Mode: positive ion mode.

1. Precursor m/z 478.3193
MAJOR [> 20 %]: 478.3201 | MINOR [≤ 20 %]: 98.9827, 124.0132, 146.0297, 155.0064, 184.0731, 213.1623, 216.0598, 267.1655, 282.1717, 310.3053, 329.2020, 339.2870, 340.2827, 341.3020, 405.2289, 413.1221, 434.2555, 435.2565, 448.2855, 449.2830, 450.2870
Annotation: Best ion formula, uncertain: C33H40N3+. A better scan would help confirm this. RT = 9.5 min

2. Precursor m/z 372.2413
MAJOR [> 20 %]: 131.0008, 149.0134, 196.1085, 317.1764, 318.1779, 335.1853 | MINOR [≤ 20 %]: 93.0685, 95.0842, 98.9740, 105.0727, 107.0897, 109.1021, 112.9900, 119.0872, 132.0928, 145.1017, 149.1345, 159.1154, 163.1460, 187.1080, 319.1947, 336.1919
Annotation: Best ion formula, uncertain: C23H35NOP+. May be an in-source fragment. Much of the strong signal is not assigned to this ion. RT = 9.6 min

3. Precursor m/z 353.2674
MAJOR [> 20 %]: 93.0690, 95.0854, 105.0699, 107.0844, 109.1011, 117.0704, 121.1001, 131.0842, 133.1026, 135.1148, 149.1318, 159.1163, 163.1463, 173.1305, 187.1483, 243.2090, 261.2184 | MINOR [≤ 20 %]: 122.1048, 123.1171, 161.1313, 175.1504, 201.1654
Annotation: Probably MG 18:3, C21H36O4, as [M+H]+. Estimated probability 0.82. RT = 9.7 min.
Fragment ions: m/z 261.2184 C18H29O+ (loss of C3H8O3); m/z 243.2090 C18H27+ (loss of C3H10O4); m/z 187.1483 C14H19+ (loss of C7H18O4); m/z 173.1305 C13H17+ (loss of C8H20O4); m/z 163.1463 C12H19+ (loss of C9H18O4); m/z 161.1313 C12H17+ (loss of C9H20O4); m/z 159.1163 C12H15+ (loss of C9H22O4); m/z 149.1318 C11H17+; m/z 135.1148 C10H15+; m/z 131.0842 C10H11+; m/z 123.1171 C9H15+; m/z 121.1001 C9H13+; m/z 117.0704 C9H9+; m/z 109.1011 C8H13+; m/z 107.0844 C8H11+; m/z 105.0699 C8H9+; m/z 95.0854 C7H11+; m/z 93.0690 C7H9+

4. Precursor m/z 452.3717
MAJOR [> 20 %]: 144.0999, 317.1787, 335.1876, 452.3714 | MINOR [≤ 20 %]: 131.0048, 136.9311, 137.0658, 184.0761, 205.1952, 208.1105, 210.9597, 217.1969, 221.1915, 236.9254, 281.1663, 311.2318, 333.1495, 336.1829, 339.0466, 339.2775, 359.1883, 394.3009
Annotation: Best ion formula, uncertain: C27H50NO4+. A better scan would help confirm this. RT = 9.7 min

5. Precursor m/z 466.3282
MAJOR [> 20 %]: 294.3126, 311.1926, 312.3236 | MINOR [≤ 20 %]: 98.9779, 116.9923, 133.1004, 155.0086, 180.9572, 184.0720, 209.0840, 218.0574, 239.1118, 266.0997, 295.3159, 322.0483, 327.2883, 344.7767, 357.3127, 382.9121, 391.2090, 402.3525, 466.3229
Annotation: Best ion formula, uncertain: C23H49NO6P+. Estimated probability 0.78. RT = 9.8 min.
Fragment ions: m/z 466.3229 C23H49NO6P+ precursor; m/z 327.2883 C20H39O3+ (loss of C3H10NO3P); m/z 312.3236 C20H42NO+ (loss of C3H7O5P); m/z 294.3126 C20H40N+ (loss of C3H9O6P); m/z 155.0086 C3H8O5P+; m/z 133.1004 C10H13+

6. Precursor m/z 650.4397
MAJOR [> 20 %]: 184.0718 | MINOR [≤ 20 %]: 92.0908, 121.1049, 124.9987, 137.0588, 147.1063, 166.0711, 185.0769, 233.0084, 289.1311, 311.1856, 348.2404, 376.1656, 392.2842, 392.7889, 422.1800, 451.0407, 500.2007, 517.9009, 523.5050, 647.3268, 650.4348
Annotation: Probably PC 25:1;O, C33H64NO9P, as [M+H]+. Estimated probability 0.74. RT = 10.0 min.
Fragment ions: m/z 650.4348 C33H65NO9P+ precursor; m/z 311.1856 C17H27O5+; m/z 166.0711 C5H12NO5+; m/z 124.9987 C2H6O4P+

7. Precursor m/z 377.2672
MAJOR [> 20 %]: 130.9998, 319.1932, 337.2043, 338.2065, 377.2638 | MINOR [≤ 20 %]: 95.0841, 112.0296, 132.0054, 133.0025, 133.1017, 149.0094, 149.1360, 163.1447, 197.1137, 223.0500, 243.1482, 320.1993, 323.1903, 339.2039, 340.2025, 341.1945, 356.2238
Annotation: Best ion formula, uncertain: C23H37O4+. A better scan would help confirm this. RT = 10.1 min

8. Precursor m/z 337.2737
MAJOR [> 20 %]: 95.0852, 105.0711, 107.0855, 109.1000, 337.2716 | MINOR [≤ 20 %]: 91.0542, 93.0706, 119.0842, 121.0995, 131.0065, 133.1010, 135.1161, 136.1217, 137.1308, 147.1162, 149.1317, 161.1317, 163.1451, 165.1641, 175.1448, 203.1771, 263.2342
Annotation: Tentatively the lipid MG 18:2 (C21H38O4, [M+H-H2O]+). Estimated probability 0.62. RT = 10.1 min.
Fragment ions: m/z 337.2716 C21H37O3+ precursor; m/z 263.2342 C18H31O+ (loss of C3H6O2); m/z 203.1771 C15H23+ (loss of C6H14O3); m/z 165.1641 C12H21+ (loss of C9H16O3); m/z 161.1317 C12H17+ (loss of C9H20O3); m/z 149.1317 C11H17+ (loss of C10H20O3); m/z 147.1162 C11H15+ (loss of C10H22O3); m/z 137.1308 C10H17+; m/z 135.1161 C10H15+; m/z 133.1010 C10H13+; m/z 121.0995 C9H13+; m/z 119.0842 C9H11+; m/z 109.1000 C8H13+; m/z 107.0855 C8H11+; m/z 95.0852 C7H11+; m/z 93.0706 C7H9+; m/z 91.0542 C7H7+

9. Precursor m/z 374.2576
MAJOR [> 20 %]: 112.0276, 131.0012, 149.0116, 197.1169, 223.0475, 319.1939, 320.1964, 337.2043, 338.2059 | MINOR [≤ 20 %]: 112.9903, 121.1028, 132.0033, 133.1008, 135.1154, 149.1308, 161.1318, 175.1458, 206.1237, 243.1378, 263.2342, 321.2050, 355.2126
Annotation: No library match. Formula: undetermined. Small ions: 161.1318 C12H17+, 133.1008 C10H13+. RT = 10.1 min

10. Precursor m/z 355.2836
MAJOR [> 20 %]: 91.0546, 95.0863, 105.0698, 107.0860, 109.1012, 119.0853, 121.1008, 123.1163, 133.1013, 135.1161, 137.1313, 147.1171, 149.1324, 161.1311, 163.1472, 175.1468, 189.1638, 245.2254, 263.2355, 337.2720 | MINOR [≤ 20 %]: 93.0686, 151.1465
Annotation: C21H39O4+; most likely C21H38O4 as [M+H]+. No structure assigned. Estimated probability 0.92. RT = 10.1 min.
Fragment ions: m/z 337.2720 C21H37O3+ (loss of H2O); m/z 263.2355 C18H31O+ (loss of C3H8O3); m/z 245.2254 C18H29+ (loss of C3H10O4); m/z 189.1638 C14H21+ (loss of C7H18O4); m/z 175.1468 C13H19+ (loss of C8H20O4); m/z 163.1472 C12H19+ (loss of C9H20O4); m/z 161.1311 C12H17+ (loss of C9H22O4); m/z 151.1465 C11H19+; m/z 149.1324 C11H17+; m/z 147.1171 C11H15+; m/z 137.1313 C10H17+; m/z 135.1161 C10H15+; m/z 133.1013 C10H13+; m/z 123.1163 C9H15+; m/z 121.1008 C9H13+; m/z 119.0853 C9H11+; m/z 109.1012 C8H13+; m/z 107.0860 C8H11+; m/z 105.0698 C8H9+; m/z 95.0863 C7H11+; m/z 93.0686 C7H9+; m/z 91.0546 C7H7+

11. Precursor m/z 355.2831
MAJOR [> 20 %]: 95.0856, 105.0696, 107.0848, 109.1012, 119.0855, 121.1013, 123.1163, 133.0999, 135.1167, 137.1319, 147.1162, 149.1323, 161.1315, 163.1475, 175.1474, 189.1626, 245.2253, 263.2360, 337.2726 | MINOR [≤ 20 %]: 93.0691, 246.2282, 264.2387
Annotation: C21H39O4+; most likely C21H38O4 as [M+H]+. No structure assigned. Estimated probability 0.92. RT = 10.1 min.
Fragment ions: m/z 337.2726 C21H37O3+ (loss of H2O); m/z 263.2360 C18H31O+ (loss of C3H8O3); m/z 245.2253 C18H29+ (loss of C3H10O4); m/z 189.1626 C14H21+ (loss of C7H18O4); m/z 175.1474 C13H19+ (loss of C8H20O4); m/z 163.1475 C12H19+ (loss of C9H20O4); m/z 161.1315 C12H17+ (loss of C9H22O4); m/z 149.1323 C11H17+; m/z 147.1162 C11H15+; m/z 137.1319 C10H17+; m/z 135.1167 C10H15+; m/z 133.0999 C10H13+; m/z 123.1163 C9H15+; m/z 121.1013 C9H13+; m/z 119.0855 C9H11+; m/z 109.1012 C8H13+; m/z 107.0848 C8H11+; m/z 105.0696 C8H9+; m/z 95.0856 C7H11+; m/z 93.0691 C7H9+

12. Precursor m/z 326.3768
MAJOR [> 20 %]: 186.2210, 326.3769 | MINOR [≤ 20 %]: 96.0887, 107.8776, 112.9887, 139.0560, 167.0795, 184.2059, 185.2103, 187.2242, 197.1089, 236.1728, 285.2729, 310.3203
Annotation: [M]+ of C22H48N; a weak lead is Didecyl-dimethylammonium, CCCCCCCCCC[N+](C)(C)CCCCCCCCCC or something close to it. Class: Organonitrogen compounds. A better scan would help confirm this. Estimated probability 0.54. RT = 10.1 min.
Fragment ions: m/z 326.3769 C22H48N+ precursor; m/z 186.2210 C12H28N+ (loss of C10H20); m/z 184.2059 C12H26N+ (loss of C10H22)
Candidates for C22H48N [M]+, with the chance of each: Didecyl-dimethylammonium, CCCCCCCCCC[N+](C)(C)CCCCCCCCCC (0.54); decyl-dimethyl-(8-methylnonyl)azanium, CCCCCCCCCC[N+](C)(C)CCCCCCCC(C)C (0.04); other (0.42)

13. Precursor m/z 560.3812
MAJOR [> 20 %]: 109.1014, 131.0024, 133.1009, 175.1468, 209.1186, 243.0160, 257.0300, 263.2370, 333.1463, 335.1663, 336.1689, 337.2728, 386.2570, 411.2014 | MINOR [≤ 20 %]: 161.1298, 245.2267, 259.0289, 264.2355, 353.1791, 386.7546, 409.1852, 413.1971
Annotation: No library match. Formula: undetermined. Small ions: 133.1009 C10H13+, 109.1014 C8H13+. RT = 10.2 min

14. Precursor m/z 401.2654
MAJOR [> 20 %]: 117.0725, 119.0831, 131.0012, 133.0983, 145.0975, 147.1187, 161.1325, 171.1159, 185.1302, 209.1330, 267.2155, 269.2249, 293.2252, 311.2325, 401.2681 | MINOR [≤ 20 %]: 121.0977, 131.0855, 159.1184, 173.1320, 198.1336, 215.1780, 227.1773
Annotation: Composition C25H37O4+; not identified further. A better scan would help confirm this. RT = 10.2 min

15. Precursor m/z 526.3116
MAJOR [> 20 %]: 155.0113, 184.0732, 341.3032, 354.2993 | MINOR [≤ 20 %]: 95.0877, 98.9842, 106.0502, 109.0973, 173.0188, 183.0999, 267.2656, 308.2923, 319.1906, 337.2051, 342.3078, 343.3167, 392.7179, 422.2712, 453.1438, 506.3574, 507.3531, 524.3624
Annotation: Probably LPS 18:0, C24H48NO9P, as [M+H]+. Estimated probability 0.75. RT = 10.3 min.
Fragment ions: m/z 354.2993 C21H40NO3+ (loss of C3H9O6P); m/z 343.3167 C21H43O3+ (loss of C3H6NO6P); m/z 341.3032 C21H41O3+ (loss of C3H8NO6P); m/z 308.2923 C20H38NO+; m/z 267.2656 C18H35O+; m/z 183.0999 C10H15O3+; m/z 173.0188 C3H10O6P+; m/z 106.0502 C3H8NO3+; m/z 98.9842 H4O4P+

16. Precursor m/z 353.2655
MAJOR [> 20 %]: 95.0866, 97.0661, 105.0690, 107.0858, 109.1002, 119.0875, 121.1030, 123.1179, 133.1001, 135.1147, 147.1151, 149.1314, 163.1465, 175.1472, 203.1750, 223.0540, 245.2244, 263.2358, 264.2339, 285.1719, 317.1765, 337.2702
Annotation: Best ion formula, uncertain: C21H37O4+. Estimated probability 0.54. RT = 10.4 min.
Fragment ions: m/z 263.2358 C18H31O+ (loss of C3H6O3); m/z 245.2244 C18H29+ (loss of C3H8O4); m/z 175.1472 C13H19+ (loss of C8H18O4); m/z 163.1465 C12H19+ (loss of C9H18O4); m/z 149.1314 C11H17+; m/z 147.1151 C11H15+; m/z 135.1147 C10H15+; m/z 133.1001 C10H13+; m/z 109.1002 C8H13+; m/z 107.0858 C8H11+; m/z 105.0690 C8H9+; m/z 95.0866 C7H11+

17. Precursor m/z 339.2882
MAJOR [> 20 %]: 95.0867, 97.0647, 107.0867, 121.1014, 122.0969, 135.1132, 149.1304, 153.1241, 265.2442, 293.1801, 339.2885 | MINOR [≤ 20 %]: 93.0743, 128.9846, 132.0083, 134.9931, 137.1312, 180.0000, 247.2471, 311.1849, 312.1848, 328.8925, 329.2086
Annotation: Composition C21H39O3+; not identified further. A better scan would help confirm this. Much of the strong signal is not assigned to this ion. RT = 10.6 min

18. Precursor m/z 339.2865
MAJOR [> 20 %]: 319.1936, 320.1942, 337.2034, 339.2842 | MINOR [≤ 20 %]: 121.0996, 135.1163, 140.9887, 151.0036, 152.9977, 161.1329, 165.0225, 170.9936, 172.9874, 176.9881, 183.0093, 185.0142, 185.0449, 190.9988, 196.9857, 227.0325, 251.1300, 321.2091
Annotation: Best ion formula, uncertain: C21H39O3+. A better scan would help confirm this. Much of the strong signal is not assigned to this ion. RT = 10.9 min

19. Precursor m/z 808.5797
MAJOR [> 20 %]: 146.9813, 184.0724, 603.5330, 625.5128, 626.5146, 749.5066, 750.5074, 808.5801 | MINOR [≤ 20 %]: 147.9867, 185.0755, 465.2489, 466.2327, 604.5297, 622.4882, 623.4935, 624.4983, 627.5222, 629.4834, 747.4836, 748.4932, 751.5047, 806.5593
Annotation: Tentatively the lipid PC 36:2 (C44H84NO8P, [M+Na]+). A better scan would help confirm this. Estimated probability 0.54. RT = 10.9 min.
Fragment ions: m/z 808.5801 C44H84NNaO8P+ precursor; m/z 749.5066 C41H75NaO8P+ (loss of C3H9N); m/z 146.9813 C2H5NaO4P+

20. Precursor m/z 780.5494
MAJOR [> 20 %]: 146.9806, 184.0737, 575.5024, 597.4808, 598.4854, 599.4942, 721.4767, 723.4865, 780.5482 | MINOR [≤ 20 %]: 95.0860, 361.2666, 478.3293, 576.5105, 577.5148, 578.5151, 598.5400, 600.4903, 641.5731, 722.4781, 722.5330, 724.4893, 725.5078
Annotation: Best ion formula, uncertain: C44H79NO8P+. Estimated probability 0.58. RT = 11.0 min.
Fragment ions: m/z 780.5482 C44H79NO8P+ precursor; m/z 725.5078 C41H74O8P+ (loss of C3H5N); m/z 723.4865 C41H72O8P+ (loss of C3H7N); m/z 721.4767 C41H70O8P+ (loss of C3H9N); m/z 578.5151 C36H68NO4+; m/z 577.5148 C37H69O4+; m/z 575.5024 C37H67O4+; m/z 478.3293 C24H49NO6P+; m/z 95.0860 C7H11+

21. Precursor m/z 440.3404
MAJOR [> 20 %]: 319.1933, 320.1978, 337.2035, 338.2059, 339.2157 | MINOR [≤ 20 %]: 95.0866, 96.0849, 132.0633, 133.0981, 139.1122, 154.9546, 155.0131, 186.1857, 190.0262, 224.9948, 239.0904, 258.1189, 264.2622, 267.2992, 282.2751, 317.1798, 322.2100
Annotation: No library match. Formula: undetermined. Small ions: 139.1122 C9H15O+, 132.0633 C5H10NO3+, 95.0866 C7H11+. RT = 11.0 min

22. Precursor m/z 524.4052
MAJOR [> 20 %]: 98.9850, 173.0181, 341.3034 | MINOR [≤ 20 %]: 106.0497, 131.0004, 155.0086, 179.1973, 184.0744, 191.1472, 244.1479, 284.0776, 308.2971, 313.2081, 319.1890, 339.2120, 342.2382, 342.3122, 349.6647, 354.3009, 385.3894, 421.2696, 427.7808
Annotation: Best ion formula, uncertain: C27H59NO6P+. A better scan would help confirm this. Estimated probability 0.83. RT = 11.0 min.
Fragment ions: m/z 342.3122 C24H40N+ (loss of C3H19O6P); m/z 342.2382 C15H37NO5P+ (loss of C12H22O); m/z 341.3034 C21H41O3+ (loss of C6H18NO3P); m/z 155.0086 C3H8O5P+; m/z 106.0497 C3H8NO3+; m/z 98.9850 H4O4P+
Candidates for C27H58NO6P [M+H]+, with the chance of each: Edelfosine, CCCCCCCCCCCCCCCCCCOCC(COP(=O)([O-])OCC[N+](C)(C)C)OC (0.19); other (0.81)

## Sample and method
Organism or sample type: Mus musculus
Instrument: maXis
Study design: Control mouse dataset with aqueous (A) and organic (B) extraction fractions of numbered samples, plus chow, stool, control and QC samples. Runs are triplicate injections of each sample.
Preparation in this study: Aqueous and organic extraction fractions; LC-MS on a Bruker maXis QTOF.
Run details: extract: aqueous
Title: Mouse dataset
